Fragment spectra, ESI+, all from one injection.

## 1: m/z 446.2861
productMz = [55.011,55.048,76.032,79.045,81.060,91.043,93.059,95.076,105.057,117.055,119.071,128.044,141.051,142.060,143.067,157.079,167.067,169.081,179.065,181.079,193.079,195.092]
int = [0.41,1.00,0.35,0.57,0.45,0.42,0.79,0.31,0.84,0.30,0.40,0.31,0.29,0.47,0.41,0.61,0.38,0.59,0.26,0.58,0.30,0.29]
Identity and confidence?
Best ion formula, uncertain: C26H40NO5+. A better scan would help confirm this. Some main peaks are unassigned, so the spectrum may be mixed. tR 97 s.

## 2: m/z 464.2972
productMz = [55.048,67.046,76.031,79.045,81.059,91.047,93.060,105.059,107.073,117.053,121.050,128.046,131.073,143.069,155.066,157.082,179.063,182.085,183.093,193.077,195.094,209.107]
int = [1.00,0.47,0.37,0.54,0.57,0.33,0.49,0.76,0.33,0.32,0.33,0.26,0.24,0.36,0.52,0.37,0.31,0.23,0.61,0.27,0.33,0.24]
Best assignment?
Low-mass fragments fit 117.053 C5H9O3+. tR 97 s.

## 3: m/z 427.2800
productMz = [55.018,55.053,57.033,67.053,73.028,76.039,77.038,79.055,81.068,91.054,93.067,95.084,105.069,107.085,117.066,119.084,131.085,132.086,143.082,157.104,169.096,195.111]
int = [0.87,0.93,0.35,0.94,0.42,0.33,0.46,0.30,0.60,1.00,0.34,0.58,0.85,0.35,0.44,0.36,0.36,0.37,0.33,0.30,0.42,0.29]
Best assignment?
Low-mass fragments fit 91.054 C7H7+, 79.055 C6H7+, 76.039 C2H6NO2+, 73.028 C3H5O2+, 57.033 C3H5O+, 55.053 C4H7+, 55.018 C3H3O+. Commonly read as 91.054 (benzyl or tropylium), though other structures fit. Ranked ion formulas (unconfirmed): C22H39N2O6+ (score 0.11, explains 90%). tR 105 s.

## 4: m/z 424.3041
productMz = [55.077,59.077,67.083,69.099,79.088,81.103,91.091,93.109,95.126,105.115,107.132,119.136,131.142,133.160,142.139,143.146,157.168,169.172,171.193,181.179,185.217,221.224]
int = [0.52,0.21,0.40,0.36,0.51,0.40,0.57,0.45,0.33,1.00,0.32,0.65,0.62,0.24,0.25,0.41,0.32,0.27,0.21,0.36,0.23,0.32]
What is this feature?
Ion formula C24H42NO5+; adduct and structure open. A better scan would help confirm this. Some main peaks are unassigned, so the spectrum may be mixed. tR 118 s.

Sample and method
Sample origin: Antarctic bacteria
MS platform: Agilent QTOF
Study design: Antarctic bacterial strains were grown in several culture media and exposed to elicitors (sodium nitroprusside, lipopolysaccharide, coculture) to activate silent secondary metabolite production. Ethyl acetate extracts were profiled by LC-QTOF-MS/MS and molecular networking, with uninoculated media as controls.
Medium: CGA
Title: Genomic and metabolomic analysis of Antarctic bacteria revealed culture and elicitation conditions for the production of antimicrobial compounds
